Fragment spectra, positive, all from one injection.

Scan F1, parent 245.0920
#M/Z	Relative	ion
81.0707	150	C6H9+
86.0972	2243
101.0604	540	C5H9O2+
109.0654	729	C7H9O+
115.0396	228	C5H7O3+
115.0759	140
121.1018	178
123.0810	216
133.0653	264	C9H9O+
144.0448	2215	C9H6NO+
163.1123	152
169.0865	1039
191.1075	169
199.0872	2461	C12H11N2O+ (CH2O2 lost)
209.1309	591
227.0859	352
227.1411	328
245.0927	9999	C13H13N2O3+ precursor
Call: Ion formula probably C13H13N2O3+. Observed at 12.0 min.

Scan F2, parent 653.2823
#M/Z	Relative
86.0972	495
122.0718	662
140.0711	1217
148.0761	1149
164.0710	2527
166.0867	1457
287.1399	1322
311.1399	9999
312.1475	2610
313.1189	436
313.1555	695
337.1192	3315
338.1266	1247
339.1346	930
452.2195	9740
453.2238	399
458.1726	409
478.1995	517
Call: Low-mass fragments fit 140.0711 C7H10NO2+, 122.0718 C6H8N3+. Formula: undetermined. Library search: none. Observed at 11.9 min.

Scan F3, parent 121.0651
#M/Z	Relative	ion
53.0396	591	C4H5+ (C4H4O lost)
56.9657	355
67.0551	378
77.0395	688	C6H5+ (C2H4O lost)
79.0551	1156	C6H7+ (C2H2O lost)
84.9604	9999
91.0550	2588	C7H7+ (CH2O lost)
93.0706	7865	C7H9+ (CO lost)
95.0498	2763	C6H7O+ (C2H2 lost)
102.9706	743
103.0547	1122	C8H7+ (H2O lost)
104.0713	323
105.0453	1416
105.0704	765
121.0654	7880	C8H9O+ precursor
Call: Ion formula C8H9O+; adduct and structure open. Observed at 11.8 min.

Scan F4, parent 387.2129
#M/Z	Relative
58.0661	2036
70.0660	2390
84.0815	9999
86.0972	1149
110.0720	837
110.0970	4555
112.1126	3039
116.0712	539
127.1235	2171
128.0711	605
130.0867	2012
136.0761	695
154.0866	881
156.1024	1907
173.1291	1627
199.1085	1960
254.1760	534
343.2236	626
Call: Tentative formulas, best first: C18H31N2O7+ (score 0.51, explains 91%). The first would be C18H30N2O7 as [M+H]+. Assuming C18H31N2O7+: assigned ions: 343.2236 C17H31N2O5+, 254.1760 C14H24NO3+, 199.1085 C9H15N2O3+, 173.1291 C8H17N2O2+, 156.1024 C8H14NO2+, 154.0866 C8H12NO2+, 136.0761 C8H10NO+, 130.0867 C6H12NO2+, 128.0711 C6H10NO2+, 127.1235 C7H15N2+, 116.0712 C5H10NO2+, 112.1126 C7H14N+, 110.0970 C7H12N+, 86.0972 C5H12N+, 84.0815 C5H10N+, 70.0660 C4H8N+, 58.0661 C3H8N+. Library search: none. Observed at 11.9 min.

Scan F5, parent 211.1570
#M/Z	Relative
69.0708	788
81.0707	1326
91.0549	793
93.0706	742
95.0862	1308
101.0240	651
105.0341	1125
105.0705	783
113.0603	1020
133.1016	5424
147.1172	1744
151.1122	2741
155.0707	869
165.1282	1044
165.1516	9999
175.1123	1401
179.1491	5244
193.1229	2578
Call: Neutral losses: CH2O2 to 165.1516. Low-mass fragments fit 165.1282 C11H17O+. Formula: undetermined. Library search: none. Observed at 11.8 min.

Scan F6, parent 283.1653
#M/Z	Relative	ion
81.0707	268	C6H9+
84.0816	269	C5H10N+
86.0972	219	C5H12N+
89.0605	1009
95.0863	315	C7H11+
119.0861	329	C9H11+
123.0811	226	C8H11O+
133.0865	423
152.0460	310
159.1173	437	C12H15+
169.0977	581	C8H13N2O2+
173.1330	189	C13H17+
175.1486	361	C13H19+
188.0713	218	C11H10NO2+ (C3H13NO2 lost)
201.1284	198
219.1379	471
247.1349	312
283.1664	9999	C14H23N2O4+ precursor
Call: Ion formula probably C14H23N2O4+. This spectrum alone may not be enough to confirm it. Observed at 12.0 min.

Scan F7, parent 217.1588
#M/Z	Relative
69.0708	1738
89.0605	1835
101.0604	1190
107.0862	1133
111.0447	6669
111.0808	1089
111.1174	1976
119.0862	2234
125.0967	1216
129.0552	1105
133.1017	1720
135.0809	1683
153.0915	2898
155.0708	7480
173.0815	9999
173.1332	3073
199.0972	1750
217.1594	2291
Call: Ion formula probably C15H21O+. Some main peaks are unassigned, so the spectrum may be mixed. Observed at 12.0 min.

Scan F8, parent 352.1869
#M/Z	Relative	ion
70.0660	567	C4H8N+
84.0816	695	C5H10N+
86.0971	346
116.0711	441	C5H10NO2+
120.0813	4277	C8H10N+
148.1124	1857	C10H14N+
188.0712	2712	C11H10NO2+
205.0979	1061	C11H13N2O2+
249.1613	592	C14H21N2O2+
264.1713	9999	C14H22N3O2+ (C3H4O3 lost)
278.1761	490	C16H24NO3+ (CH2N2O2 lost)
297.2225	397
298.2239	361
306.1822	2934	C16H24N3O3+ (CH2O2 lost)
310.1770	3418	C15H24N3O4+ (C2H2O lost)
316.2283	1802
334.2389	2063
352.1865	2270	C17H26N3O5+ precursor
Call: Ion formula probably C17H26N3O5+. Observed at 12.0 min.

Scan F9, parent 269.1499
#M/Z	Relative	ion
84.0816	5703	C5H10N+
95.0862	2466	C7H11+
107.0862	2451	C8H11+
135.0809	3515	C9H11O+
151.1123	2946	C10H15O+
173.1331	2898
179.1073	3630	C11H15O2+ (C2H6N2O2 lost)
187.1489	2632
191.1437	4001
193.1231	3874	C12H17O2+ (CH4N2O2 lost)
205.1345	5590	C12H17N2O+ (CH2O2 + H2O lost)
205.1594	2585
215.1438	3703
223.1450	9999	C12H19N2O2+ (CH2O2 lost)
233.1542	8520
241.1190	2905	C11H17N2O4+ (C2H4 lost)
251.1646	5390
269.1486	3903	C13H21N2O4+ precursor
Call: Likely formula C13H20N2O4 ([M+H]+, ion C13H21N2O4+). Class: Carboxylic acids and derivatives. This scan alone may not settle the call. Observed at 11.8 min.

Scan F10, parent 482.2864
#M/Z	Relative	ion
70.0660	358	C4H8N+
72.0817	167	C4H10N+
84.0816	366	C5H10N+
86.0972	654	C5H12N+
110.0719	682	C5H8N3+
112.0879	120	C5H10N3+
116.0712	305	C5H10NO2+
120.0814	140	C8H10N+
130.0866	179	C6H12NO2+
139.0506	168	C6H7N2O2+
147.1129	175	C6H15N2O2+
156.0772	1203	C6H10N3O2+
216.1137	355	C12H14N3O+
418.2735	126	C23H36N3O4+ (CH2O2 + H2O lost)
436.2820	1306	C23H38N3O5+ (CH2O2 lost)
438.2983	234	C23H40N3O5+ (CO2 lost)
464.2779	654	C24H38N3O6+ (H2O lost)
482.2881	9999	C24H40N3O7+ precursor
Call: Likely formula C24H39N3O7 ([M+H]+, ion C24H40N3O7+). Class: Carboxylic acids and derivatives. Observed at 12.0 min.

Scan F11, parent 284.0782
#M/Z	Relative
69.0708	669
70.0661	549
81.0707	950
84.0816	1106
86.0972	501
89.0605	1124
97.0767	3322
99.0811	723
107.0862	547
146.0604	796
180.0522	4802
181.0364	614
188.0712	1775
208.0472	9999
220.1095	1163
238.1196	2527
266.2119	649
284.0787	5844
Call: Tentative formulas, best first: C13H10N5O3+ (score 0.60, explains 69%). The first would be C13H9N5O3 as [M+H]+. Assuming C13H10N5O3+: assigned ions: 208.0472 C7H6N5O3+, 188.0712 C11H10NO2+, 181.0364 C6H5N4O3+, 180.0522 C6H6N5O2+, 146.0604 C9H8NO+. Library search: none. Observed at 11.8 min.

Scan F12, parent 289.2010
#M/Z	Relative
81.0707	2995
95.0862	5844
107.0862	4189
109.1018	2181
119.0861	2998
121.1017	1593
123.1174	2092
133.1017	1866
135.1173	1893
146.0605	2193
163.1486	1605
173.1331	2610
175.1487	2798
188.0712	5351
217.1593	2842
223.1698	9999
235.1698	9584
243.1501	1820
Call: Neutral losses: 3 H2O to 235.1698. Low-mass fragments fit 173.1331 C13H17+, 123.1174 C9H15+, 119.0861 C9H11+, 109.1018 C8H13+, 107.0862 C8H11+, 95.0862 C7H11+, 81.0707 C6H9+. Formula: undetermined. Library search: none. Observed at 12.0 min.

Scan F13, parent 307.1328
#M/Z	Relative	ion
70.0661	344
84.0452	332
84.0816	804	C5H10N+
86.0972	788	C5H12N+
110.0719	416
111.0557	454	C5H7N2O+
112.0221	2649	C5H6NS+
114.0378	1424	C5H8NS+
130.0328	409	C5H8NOS+
132.1024	363
181.1341	3098	C10H17N2O+
197.1298	309
225.1240	9999	C11H17N2O3+ (CH6O2S lost)
226.1272	343
271.1120	564	C12H19N2O3S+ (2 H2O lost)
289.1432	430
Call: Likely formula C12H22N2O5S ([M+H]+, ion C12H23N2O5S+). Class: Carboxylic acids and derivatives. Observed at 11.8 min.

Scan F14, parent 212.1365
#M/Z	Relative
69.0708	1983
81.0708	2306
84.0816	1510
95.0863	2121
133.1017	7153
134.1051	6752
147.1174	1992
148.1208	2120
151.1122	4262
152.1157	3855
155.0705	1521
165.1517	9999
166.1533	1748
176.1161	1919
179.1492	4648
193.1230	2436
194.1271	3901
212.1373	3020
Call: Neutral losses: H2O to 194.1271, 2 H2O to 176.1161, C2H4O2 to 152.1157, CH2O2 + H2O to 148.1208. Low-mass fragments fit 84.0816 C5H10N+, 69.0708 C5H9+. Formula: undetermined. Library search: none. Observed at 11.8 min.

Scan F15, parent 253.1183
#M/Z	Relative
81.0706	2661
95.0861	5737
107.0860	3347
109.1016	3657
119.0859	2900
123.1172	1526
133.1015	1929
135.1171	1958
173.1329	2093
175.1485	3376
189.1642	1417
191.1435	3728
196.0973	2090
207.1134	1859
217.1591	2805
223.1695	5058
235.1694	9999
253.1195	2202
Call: Ion formula C12H17N2O4+; adduct and structure open. This scan alone may not settle the call. Observed at 12.0 min.

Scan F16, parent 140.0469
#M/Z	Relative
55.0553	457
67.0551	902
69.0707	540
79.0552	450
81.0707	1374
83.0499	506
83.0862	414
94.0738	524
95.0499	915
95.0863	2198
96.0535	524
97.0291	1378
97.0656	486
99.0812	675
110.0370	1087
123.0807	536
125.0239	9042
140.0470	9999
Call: Neutral losses: CH2O to 110.0370. Low-mass fragments fit 125.0239 C6H5O3+, 97.0291 C5H5O2+, 95.0499 C6H7O+, 83.0499 C5H7O+, 69.0707 C5H9+, 67.0551 C5H7+. Tentative formulas, best first: C3H11NO3P+ (score 0.12, explains 37%). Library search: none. Observed at 11.9 min.

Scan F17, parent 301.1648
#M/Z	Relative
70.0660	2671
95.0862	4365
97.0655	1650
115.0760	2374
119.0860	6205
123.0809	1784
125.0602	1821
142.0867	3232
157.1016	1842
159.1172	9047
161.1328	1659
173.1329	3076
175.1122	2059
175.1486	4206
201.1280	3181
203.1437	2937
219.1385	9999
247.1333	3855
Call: Neutral losses: 3 H2O to 247.1333. Low-mass fragments fit 161.1328 C12H17+, 142.0867 C7H12NO2+, 125.0602 C7H9O2+, 123.0809 C8H11O+, 119.0860 C9H11+, 115.0760 C6H11O2+, 97.0655 C6H9O+, 95.0862 C7H11+, 70.0660 C4H8N+. Formula: undetermined. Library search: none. Observed at 11.9 min.

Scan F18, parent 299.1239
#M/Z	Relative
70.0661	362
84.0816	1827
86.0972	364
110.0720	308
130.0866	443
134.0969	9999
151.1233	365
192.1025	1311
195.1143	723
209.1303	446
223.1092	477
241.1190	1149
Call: Tentative formulas, best first: C13H19N2O6+ (score 0.83, explains 87%). The first would be C13H18N2O6 as [M+H]+. Assuming C13H19N2O6+: fragments: 241.1190 C11H17N2O4+, 223.1092 C11H15N2O3+, 209.1303 C11H17N2O2+, 195.1143 C10H15N2O2+, 192.1025 C11H14NO2+, 134.0969 C9H12N+, 130.0866 C6H12NO2+, 84.0816 C5H10N+. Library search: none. Observed at 11.9 min.

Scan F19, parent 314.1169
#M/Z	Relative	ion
70.0661	609	C4H8N+
84.0816	691	C5H10N+
86.0972	641	C5H12N+
100.0763	685	C5H10NO+
116.0712	936	C5H10NO2+
128.0711	9999	C6H10NO2+
151.0507	1063	C7H7N2O2+
169.0434	574	C7H9N2OS+
173.0927	518	C7H13N2O3+
197.0385	1130	C8H9N2O2S+
222.0922	624	C7H16N3O3S+ (C6H4O lost)
268.0991	1059
268.1298	5859	C12H18N3O4+ (CH2S lost)
268.1918	1114
296.1612	491
297.0753	330
314.1170	1030	C13H20N3O4S+ precursor
Call: Ion formula probably C13H20N3O4S+. This ion alone may not settle the call. Observed at 11.9 min.

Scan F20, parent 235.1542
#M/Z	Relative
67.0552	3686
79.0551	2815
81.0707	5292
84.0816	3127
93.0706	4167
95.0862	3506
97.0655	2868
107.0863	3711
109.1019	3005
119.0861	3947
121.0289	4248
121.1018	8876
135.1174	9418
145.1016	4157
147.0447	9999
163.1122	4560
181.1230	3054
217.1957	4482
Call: Neutral losses: 3 H2O to 181.1230. Low-mass fragments fit 109.1019 C8H13+, 107.0863 C8H11+, 95.0862 C7H11+, 93.0706 C7H9+, 84.0816 C5H10N+, 81.0707 C6H9+, 79.0551 C6H7+, 67.0552 C5H7+. Formula: undetermined. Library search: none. Observed at 11.9 min.

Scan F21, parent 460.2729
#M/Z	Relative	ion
56.0505	1291	C3H6N+
69.0708	521	C5H9+
70.0661	901	C4H8N+
72.0817	705	C4H10N+
84.0816	973	C5H10N+
86.0972	1838	C5H12N+
97.1018	592	C7H13+
102.0556	726	C4H8NO2+
104.0535	5688	C4H10NS+
107.0861	471	C8H11+
116.0713	764	C5H10NO2+
125.0967	951	C8H13O+
130.0869	407	C6H12NO2+
133.0323	5829	C5H9O2S+
150.0588	9999	C5H12NO2S+
162.0555	589	C9H8NO2+
201.1241	880
269.1367	727
Call: Likely formula C23H41NO6S ([M+H]+, ion C23H42NO6S+). Class: Carboxylic acids and derivatives. Observed at 12.0 min.

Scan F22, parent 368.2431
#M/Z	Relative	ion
70.0646	527
84.0800	701
86.0956	626
110.0702	389
116.0693	403
181.0498	622	C9H9O4+
186.1131	768	C9H16NO3+
236.0381	1488
237.0415	2459
237.1116	365
238.0334	351
290.2122	342
314.2127	554	C20H28NO2+ (3 H2O lost)
322.1298	971
322.1671	478
332.2230	6738	C20H30NO3+ (2 H2O lost)
350.2338	9999	C20H32NO4+ (H2O lost)
368.2465	5327	C20H34NO5+ precursor
Call: Ion formula probably C20H34NO5+. This ion alone may not settle the call. Observed at 11.9 min.

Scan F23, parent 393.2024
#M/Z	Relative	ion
62.0610	629	C2H8NO+
70.0660	1525	C4H8N+
72.0817	1554	C4H10N+
84.0816	660	C5H10N+
85.0656	673	C5H9O+
86.0972	588	C5H12N+
95.0499	1110	C6H7O+
109.0654	723	C7H9O+
109.1018	640	C8H13+
162.0555	2729	C9H8NO2+
184.1339	637	C10H18NO2+
196.1340	1626	C11H18NO2+
214.1444	9999	C11H20NO3+ (piece *C(CC(=O)O)NC1CCOC(C(C)C)C1)
232.1550	630	C11H22NO4+
251.1435	633	C18H19O+
259.0838	651
269.1548	958	C18H21O2+
340.2282	747
Call: [M+H]+ of C20H28N2O6, probably COC(=O)c1ccccc1NC(=O)C(CC(=O)O)NC1CCOC(C(C)C)C1. Observed at 12.0 min.
Ranked candidates for C20H28N2O6 [M+H]+: COC(=O)c1ccccc1NC(=O)C(CC(=O)O)NC1CCOC(C(C)C)C1: 0.71 | none of these: 0.29

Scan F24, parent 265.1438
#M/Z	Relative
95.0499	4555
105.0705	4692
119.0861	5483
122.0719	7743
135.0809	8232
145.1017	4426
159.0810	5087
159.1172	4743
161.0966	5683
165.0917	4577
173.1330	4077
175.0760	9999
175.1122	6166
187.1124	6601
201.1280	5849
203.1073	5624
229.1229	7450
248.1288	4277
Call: Neutral losses: 2 H2O to 229.1229, CH2O2 + H2O to 201.1280, C6H10O4 to 119.0861. Low-mass fragments fit 173.1330 C13H17+, 159.1172 C12H15+, 145.1017 C11H13+, 135.0809 C9H11O+, 122.0719 C6H8N3+, 119.0861 C9H11+, 105.0705 C8H9+, 95.0499 C6H7O+. Formula: undetermined. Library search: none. Observed at 11.8 min.

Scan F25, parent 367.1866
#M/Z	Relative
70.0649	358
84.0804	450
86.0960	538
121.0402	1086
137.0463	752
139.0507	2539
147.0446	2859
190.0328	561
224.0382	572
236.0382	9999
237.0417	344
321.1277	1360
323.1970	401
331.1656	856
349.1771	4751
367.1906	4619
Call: Neutral losses: H2O to 349.1771. Low-mass fragments fit 139.0507 C6H7N2O2+, 137.0463 C5H5N4O+. Formula: undetermined. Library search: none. Observed at 12.0 min.

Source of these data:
Sample origin: Mus musculus
Acquired on: Q-Exactive
Study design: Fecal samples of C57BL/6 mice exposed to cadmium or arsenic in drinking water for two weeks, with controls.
Method: nanoLC Q-Exactive positive DDA
Material: feces
Strain: C57BL/6
Time: 2 weeks exposure
Medium: drinking water
Project: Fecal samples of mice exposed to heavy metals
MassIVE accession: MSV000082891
